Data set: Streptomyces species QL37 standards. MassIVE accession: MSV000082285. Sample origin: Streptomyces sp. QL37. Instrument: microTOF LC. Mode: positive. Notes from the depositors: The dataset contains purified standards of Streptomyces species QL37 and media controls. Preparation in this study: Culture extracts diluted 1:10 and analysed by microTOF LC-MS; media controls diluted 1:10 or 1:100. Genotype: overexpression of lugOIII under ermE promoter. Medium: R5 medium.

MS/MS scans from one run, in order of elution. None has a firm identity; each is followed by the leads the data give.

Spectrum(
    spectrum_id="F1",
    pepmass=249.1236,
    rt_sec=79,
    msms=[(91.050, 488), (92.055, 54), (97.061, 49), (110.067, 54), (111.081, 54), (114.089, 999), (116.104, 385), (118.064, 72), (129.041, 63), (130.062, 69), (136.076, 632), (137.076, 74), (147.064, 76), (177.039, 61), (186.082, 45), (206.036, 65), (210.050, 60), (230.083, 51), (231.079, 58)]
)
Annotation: Best ion formula, uncertain: C11H18N2NaO3+. Another ion of the same compound would help confirm this. Much of the strong signal is not assigned to this ion.

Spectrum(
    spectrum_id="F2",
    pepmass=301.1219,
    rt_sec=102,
    msms=[(120.081, 25), (130.063, 26), (146.061, 21), (157.075, 38), (158.063, 60), (167.062, 86, "C11H7N2+"), (169.076, 41, "C11H9N2+"), (185.072, 259, "C11H9N2O+"), (186.070, 49), (193.081, 41), (206.082, 46, "C11H12NO3+ (loss of C5H5NO)"), (207.096, 51), (208.100, 37), (211.087, 656, "C13H11N2O+ (loss of C3H6O3)"), (212.089, 81), (213.067, 37), (219.090, 66), (222.081, 85), (223.091, 84), (235.087, 177, "C15H11N2O+ (loss of CH6O3)"), (236.095, 62), (237.106, 51), (238.101, 29), (239.082, 276, "C14H11N2O2+ (loss of C2H6O2)"), (240.089, 45), (247.089, 221, "C16H11N2O+ (loss of 3 H2O)"), (248.085, 41), (253.093, 22), (254.124, 42), (255.122, 34), (265.100, 143, "C16H13N2O2+ (loss of 2 H2O)"), (266.095, 29), (282.138, 73), (283.110, 999, "C16H15N2O3+ (loss of H2O)"), (284.113, 192), (285.114, 21)]
)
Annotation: Tentatively 3,4,5-trihydroxy-1-(9H-pyrido[3,4-b]indol-1-yl)pentan-1-one, O=C(CC(O)C(O)CO)c1nccc2c1[nH]c1ccccc12 (C16H16N2O4, [M+H]+). (p = 0.52).
Possible structures for C16H16N2O4 [M+H]+ (probability): 52% 3,4,5-trihydroxy-1-(9H-pyrido[3,4-b]indol-1-yl)pentan-1-one, O=C(CC(O)C(O)CO)c1nccc2c1[nH]c1ccccc12; 48% other

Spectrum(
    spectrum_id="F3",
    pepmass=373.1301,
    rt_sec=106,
    msms=[(247.075, 133, "C17H11O2+"), (248.084, 95), (249.084, 71), (251.078, 88), (253.086, 95, "C16H13O3+"), (263.102, 89), (264.083, 70), (265.087, 806, "C17H13O3+"), (266.091, 211), (269.084, 526, "C16H13O4+"), (270.084, 144), (275.074, 99), (276.077, 181), (277.082, 126), (278.070, 71), (279.097, 136), (289.086, 108, "C19H13O3+ (loss of CH8O4)"), (291.101, 280, "C19H15O3+ (loss of CH6O4)"), (292.081, 208), (293.083, 999, "C18H13O4+ (loss of C2H8O3)"), (294.085, 391), (295.093, 141), (307.098, 594, "C19H15O4+ (loss of CH6O3)"), (308.101, 182), (309.109, 96, "C19H17O4+ (loss of CH2O2 + H2O)"), (311.094, 426, "C18H15O5+ (loss of C2H6O2)"), (312.096, 110), (317.085, 132), (319.090, 95), (334.109, 199), (335.096, 309), (336.103, 148), (337.110, 74, "C20H17O5+ (loss of 2 H2O)"), (353.102, 227), (354.105, 94), (355.116, 88, "C20H19O6+ (loss of H2O)")]
)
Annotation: Best ion formula, uncertain: C20H21O7+. (p = 0.59)

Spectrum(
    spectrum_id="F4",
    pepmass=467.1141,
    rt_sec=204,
    msms=[(346.096, 20), (349.106, 19), (361.121, 31), (362.107, 20), (363.105, 32), (364.111, 28), (374.095, 32), (375.108, 33), (377.093, 116), (378.106, 22), (379.129, 23), (381.112, 38), (383.093, 19), (388.110, 17), (389.120, 88, "C27H17O3+ (loss of CH2O4)"), (390.116, 47), (391.100, 54, "C26H15O4+ (loss of C2H4O3)"), (392.107, 558), (393.109, 74), (395.121, 17), (397.109, 38), (398.115, 66), (405.114, 366, "C27H17O4+ (loss of CH2O3)"), (406.122, 103), (407.130, 999), (408.131, 117), (409.118, 25), (423.123, 84, "C27H19O5+ (loss of CO2)"), (424.129, 16), (426.109, 19), (433.110, 88), (434.118, 20), (437.102, 23), (451.119, 159), (452.121, 29), (467.110, 34, "C28H19O7+ precursor")]
)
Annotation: Best ion formula, uncertain: C28H19O7+. A better scan would help confirm this. (p = 0.75)

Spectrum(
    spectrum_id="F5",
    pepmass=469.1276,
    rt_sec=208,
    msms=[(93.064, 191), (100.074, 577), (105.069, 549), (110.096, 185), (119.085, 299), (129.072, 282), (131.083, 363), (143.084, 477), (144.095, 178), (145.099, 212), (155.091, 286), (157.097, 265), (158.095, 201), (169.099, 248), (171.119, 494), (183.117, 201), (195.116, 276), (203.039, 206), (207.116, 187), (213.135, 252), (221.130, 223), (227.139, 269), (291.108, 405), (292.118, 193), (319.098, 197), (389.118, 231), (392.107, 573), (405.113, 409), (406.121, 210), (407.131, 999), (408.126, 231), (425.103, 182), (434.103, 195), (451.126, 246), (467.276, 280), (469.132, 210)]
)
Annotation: Neutral losses: CH2O2 + H2O to 405.113. Formula: undetermined. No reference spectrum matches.

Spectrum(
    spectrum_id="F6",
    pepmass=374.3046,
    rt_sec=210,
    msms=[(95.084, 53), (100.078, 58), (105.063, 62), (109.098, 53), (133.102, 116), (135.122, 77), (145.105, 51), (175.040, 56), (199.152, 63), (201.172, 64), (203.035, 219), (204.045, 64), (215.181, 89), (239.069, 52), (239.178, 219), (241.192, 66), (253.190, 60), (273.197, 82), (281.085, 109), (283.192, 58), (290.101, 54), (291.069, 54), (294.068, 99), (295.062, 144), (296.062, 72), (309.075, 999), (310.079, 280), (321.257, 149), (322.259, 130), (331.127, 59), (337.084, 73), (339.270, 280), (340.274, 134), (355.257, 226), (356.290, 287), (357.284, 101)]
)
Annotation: Best ion formula, uncertain: C24H40NO2+. Another ion of the same compound would help confirm this. Much of the strong signal is not assigned to this ion.

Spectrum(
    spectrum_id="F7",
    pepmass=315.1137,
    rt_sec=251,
    msms=[(128.061, 9), (157.065, 11), (202.074, 8), (229.091, 8), (244.090, 15), (245.088, 39), (247.098, 9), (255.073, 12), (256.097, 8), (258.087, 12), (260.104, 15, "C18H14NO+ (loss of C2HNO)"), (261.101, 11), (269.100, 8), (270.091, 22, "C19H12NO+ (loss of CH3NO)"), (271.092, 32), (272.094, 145), (273.081, 292), (274.084, 48), (275.088, 17), (276.078, 17), (279.099, 12), (283.084, 14, "C19H11N2O+ (loss of CH4O)"), (286.085, 26, "C19H12NO2+ (loss of CH3N)"), (287.113, 31), (288.103, 40, "C19H14NO2+ (loss of HCN)"), (290.114, 22), (291.106, 12), (297.104, 21, "C20H13N2O+ (loss of H2O)"), (298.100, 13), (299.083, 305, "C19H11N2O2+ (loss of CH4)"), (300.087, 239), (301.086, 69), (302.090, 13), (303.084, 25), (304.073, 77), (315.113, 999, "C20H15N2O2+ precursor")]
)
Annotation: Best ion formula, uncertain: C20H15N2O2+. (p = 0.59)

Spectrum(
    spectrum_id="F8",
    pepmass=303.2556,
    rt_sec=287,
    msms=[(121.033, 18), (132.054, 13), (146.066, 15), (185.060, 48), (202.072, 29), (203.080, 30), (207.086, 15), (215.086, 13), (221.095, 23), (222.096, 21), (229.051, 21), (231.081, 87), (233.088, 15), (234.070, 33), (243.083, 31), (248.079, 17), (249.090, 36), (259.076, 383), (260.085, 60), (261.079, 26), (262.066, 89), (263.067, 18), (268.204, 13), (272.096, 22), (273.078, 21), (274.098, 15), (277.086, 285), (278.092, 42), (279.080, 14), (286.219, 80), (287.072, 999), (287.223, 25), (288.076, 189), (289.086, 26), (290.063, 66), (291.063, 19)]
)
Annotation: Best ion formula, uncertain: C17H35O4+. A better scan would help confirm this. Much of the strong signal is not assigned to this ion.
